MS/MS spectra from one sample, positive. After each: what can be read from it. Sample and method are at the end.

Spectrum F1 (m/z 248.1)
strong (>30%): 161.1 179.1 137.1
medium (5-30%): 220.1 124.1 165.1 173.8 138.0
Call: Ion formula probably C11H14N5O2+. Confidence 0.61. Eluted at 622 s.

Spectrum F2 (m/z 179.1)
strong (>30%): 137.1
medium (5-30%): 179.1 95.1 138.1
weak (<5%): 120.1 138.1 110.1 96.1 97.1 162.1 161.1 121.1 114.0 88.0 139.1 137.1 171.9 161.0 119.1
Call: C8H11N4O+; most likely C8H10N4O as [M+H]+. No structure assigned. Confidence 0.89. Eluted at 573 s.

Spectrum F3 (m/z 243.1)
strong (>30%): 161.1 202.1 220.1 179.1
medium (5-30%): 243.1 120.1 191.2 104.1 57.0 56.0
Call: Ion formula probably C12H15N6+. This ion alone may not settle the call. Confidence 0.88. Eluted at 678 s.

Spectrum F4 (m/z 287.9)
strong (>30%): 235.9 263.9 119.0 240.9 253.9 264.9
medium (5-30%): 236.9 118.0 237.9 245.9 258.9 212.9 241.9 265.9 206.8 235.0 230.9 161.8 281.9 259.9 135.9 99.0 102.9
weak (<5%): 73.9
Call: Reads as inorganic or metal-containing ion. Confidence 0.80. Eluted at 520 s.

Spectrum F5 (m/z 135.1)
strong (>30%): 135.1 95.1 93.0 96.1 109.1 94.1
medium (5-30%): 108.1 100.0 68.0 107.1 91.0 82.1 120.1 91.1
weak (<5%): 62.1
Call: Ion formula probably C9H11O+. This ion alone may not settle the call. Eluted at 578 s.

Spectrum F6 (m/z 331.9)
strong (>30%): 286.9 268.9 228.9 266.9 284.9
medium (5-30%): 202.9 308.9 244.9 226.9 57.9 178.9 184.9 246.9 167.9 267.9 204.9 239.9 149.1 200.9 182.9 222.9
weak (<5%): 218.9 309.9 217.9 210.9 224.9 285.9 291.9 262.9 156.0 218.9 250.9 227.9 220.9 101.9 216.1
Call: Reads as inorganic or metal-containing ion. Confidence 0.80. Eluted at 711 s.

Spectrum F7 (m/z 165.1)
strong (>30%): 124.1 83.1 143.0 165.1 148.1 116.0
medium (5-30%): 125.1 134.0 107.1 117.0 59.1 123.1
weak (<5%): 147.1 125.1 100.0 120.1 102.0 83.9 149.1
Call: Ion formula probably C8H13N4+. Confidence 0.80. Eluted at 461 s.

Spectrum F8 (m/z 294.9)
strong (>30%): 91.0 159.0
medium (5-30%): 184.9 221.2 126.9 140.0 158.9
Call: Reads as inorganic or metal-containing ion. Confidence 0.80. Eluted at 564 s.

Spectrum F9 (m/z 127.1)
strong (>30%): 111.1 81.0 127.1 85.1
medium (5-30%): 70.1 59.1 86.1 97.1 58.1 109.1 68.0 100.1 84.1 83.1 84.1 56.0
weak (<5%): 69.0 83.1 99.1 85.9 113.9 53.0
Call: C6H11N2O+; most likely C6H10N2O as [M+H]+. No structure assigned. Confidence 0.85. Eluted at 624 s.

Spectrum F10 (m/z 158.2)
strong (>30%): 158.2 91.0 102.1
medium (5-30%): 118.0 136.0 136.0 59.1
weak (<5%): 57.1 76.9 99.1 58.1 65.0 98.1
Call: C9H20NO+; most likely C9H19NO as [M+H]+. No structure assigned. Eluted at 547 s.

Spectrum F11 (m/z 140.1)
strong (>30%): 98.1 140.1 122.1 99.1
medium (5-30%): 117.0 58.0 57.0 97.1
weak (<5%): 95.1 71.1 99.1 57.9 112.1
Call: Composition C6H10N3O+; not identified further. Class: Organonitrogen compounds. This scan alone may not settle the call. Confidence 0.94. Eluted at 585 s.

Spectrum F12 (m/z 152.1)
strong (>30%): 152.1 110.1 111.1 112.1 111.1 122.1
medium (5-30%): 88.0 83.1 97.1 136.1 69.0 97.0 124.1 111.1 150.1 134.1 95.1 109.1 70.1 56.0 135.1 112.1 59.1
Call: Ion formula probably C8H14N3+. This scan alone may not settle the call. Confidence 0.86. Eluted at 653 s.

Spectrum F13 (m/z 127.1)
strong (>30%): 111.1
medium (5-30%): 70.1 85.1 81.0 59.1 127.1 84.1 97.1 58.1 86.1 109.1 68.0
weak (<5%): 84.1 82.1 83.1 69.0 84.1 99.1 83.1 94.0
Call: C6H11N2O+; most likely C6H10N2O as [M+H]+. No structure assigned. Confidence 0.86. Eluted at 656 s.

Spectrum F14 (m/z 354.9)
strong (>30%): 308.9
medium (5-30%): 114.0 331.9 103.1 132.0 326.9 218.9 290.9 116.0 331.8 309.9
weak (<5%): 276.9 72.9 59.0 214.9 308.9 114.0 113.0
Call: Reads as inorganic or metal-containing ion. Confidence 0.80. Eluted at 513 s.

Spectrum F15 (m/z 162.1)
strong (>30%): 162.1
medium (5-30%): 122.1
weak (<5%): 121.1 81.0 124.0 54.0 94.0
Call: C9H12N3+; most likely C9H11N3 as [M+H]+. No structure assigned. Confidence 0.88. Eluted at 573 s.

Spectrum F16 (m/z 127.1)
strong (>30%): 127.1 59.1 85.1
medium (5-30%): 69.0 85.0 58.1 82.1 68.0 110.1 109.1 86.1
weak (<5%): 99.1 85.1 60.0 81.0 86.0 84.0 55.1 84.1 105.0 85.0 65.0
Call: Tentatively 2,4-dimethyl-4,5-dihydro-1H-pyrimidin-6-one, CC1=NC(C)CC(=O)N1 (C6H10N2O, [M+H]+). Confidence 0.63. Eluted at 523 s.
Ranked candidates for C6H10N2O [M+H]+: 2,4-dimethyl-4,5-dihydro-1H-pyrimidin-6-one, CC1=NC(C)CC(=O)N1 0.63 | 2-methyl-1,4,5,6-tetrahydro-1,3-diazepin-7-one, CC1=NCCCC(=O)N1 0.04 | something else 0.33

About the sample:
MS platform: Q Exactive
Method: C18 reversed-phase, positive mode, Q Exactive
Run type: blank
Study: SEED - - part 1 Jan 2018
Tags: SEED, Human
